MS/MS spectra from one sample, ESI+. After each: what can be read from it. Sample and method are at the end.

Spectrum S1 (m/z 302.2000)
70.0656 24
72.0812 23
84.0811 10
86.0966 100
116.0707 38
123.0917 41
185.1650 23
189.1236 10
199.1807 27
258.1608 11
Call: By mass alone: 123.0917 C7H11N2+, 86.0966 C5H12N+, 84.0811 C5H10N+, 72.0812 C4H10N+, 70.0656 C4H8N+. Possible markers: 86.0966 (leucine or isoleucine immonium), 70.0656 (proline immonium). Eluted at 1.1 min.

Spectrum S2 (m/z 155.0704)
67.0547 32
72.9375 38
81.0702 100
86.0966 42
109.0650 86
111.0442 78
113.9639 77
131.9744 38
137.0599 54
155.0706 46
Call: Losses from the precursor: H2O to 137.0599, CH2O2 to 109.0650, C2H2O3 to 81.0702. By mass alone: 81.0702 C6H9+, 67.0547 C5H7+. Eluted at 1.1 min.

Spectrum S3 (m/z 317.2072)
84.0810 100 C5H10N+
86.0967 24 C5H12N+
116.0708 23 C5H10NO2+
130.0864 30 C6H12NO2+
141.0912 26 C8H13O2+
142.0865 18 C7H12NO2+
147.1129 24 C6H15N2O2+
155.1180 24 C8H15N2O+
186.0765 22 C8H12NO4+
317.2092 23 C15H29N2O5+ precursor
Call: Best ion formula, uncertain: C15H29N2O5+. Estimated probability 0.51. Eluted at 1.1 min.
Chance of each structure for C15H28N2O5 [M+H]+: 0.09 9-[[(1S)-5-amino-1-carboxypentyl]amino]-9-oxononanoic acid, NCCCCC(NC(=O)CCCCCCCC(=O)O)C(=O)O (in silico) | 0.04 9-[[(5S)-5-amino-5-carboxypentyl]amino]-9-oxononanoic acid, NC(CCCCNC(=O)CCCCCCCC(=O)O)C(=O)O | 0.87 other

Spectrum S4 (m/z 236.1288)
84.0810 5 C5H10N+
100.0758 8 C5H10NO+
105.0700 3 C8H9+
120.0809 4 C8H10N+
137.0599 53 C8H9O2+
138.0632 2
166.0865 5 C9H12NO2+
178.0865 2
179.0705 11 C10H11O3+
236.1283 100 C13H18NO3+ precursor
Call: C13H18NO3+; most likely C13H17NO3 as [M+H]+. No structure assigned. Estimated probability 0.83. Eluted at 1.1 min.

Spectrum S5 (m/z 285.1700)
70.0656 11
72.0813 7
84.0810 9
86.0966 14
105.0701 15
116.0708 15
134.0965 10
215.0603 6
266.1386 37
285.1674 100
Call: By mass alone: 134.0965 C9H12N+, 105.0701 C8H9+, 86.0966 C5H12N+, 84.0810 C5H10N+, 72.0813 C4H10N+, 70.0656 C4H8N+. Possible markers: 86.0966 (leucine or isoleucine immonium), 84.0810 (lysine or pipecolate immonium), 70.0656 (proline immonium). Eluted at 1.1 min.

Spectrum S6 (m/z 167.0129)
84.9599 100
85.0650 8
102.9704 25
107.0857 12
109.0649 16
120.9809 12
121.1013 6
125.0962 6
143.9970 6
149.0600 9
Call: Reads as calcium adduct ion (CaC5H7N2O2+). Estimated probability 0.54. Eluted at 1.2 min.

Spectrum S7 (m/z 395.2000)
70.0655 14 C4H8N+
72.0811 14 C4H10N+
84.0809 14 C5H10N+
86.0967 58 C5H12N+
116.0707 21 C5H10NO2+
128.1071 100 C7H14NO+
233.1497 23 C10H21N2O4+
257.1507 14 C12H21N2O4+
275.1599 60 C12H23N2O5+
311.1606 15 C15H23N2O5+
Call: Best ion formula, uncertain: C16H31N2O9+. Estimated probability 0.64. Eluted at 1.2 min.

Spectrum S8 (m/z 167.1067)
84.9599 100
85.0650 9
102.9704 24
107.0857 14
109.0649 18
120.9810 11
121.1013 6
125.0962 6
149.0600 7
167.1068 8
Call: C10H15O2+; most likely C10H14O2 as [M+H]+. No structure assigned. Much of the strong signal is not assigned to this ion. Eluted at 1.2 min.

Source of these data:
Species: Homo sapiens
Mass spectrometer: Q Exactive
Study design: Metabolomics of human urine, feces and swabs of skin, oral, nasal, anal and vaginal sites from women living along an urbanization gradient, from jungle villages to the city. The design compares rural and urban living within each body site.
Sample: method: C18 positive ESI, Q Exactive; material: feces; clinical group: healthy; extract: ethanol-water (9:1)
Study: Amerindians UrbanizationGradient
Repository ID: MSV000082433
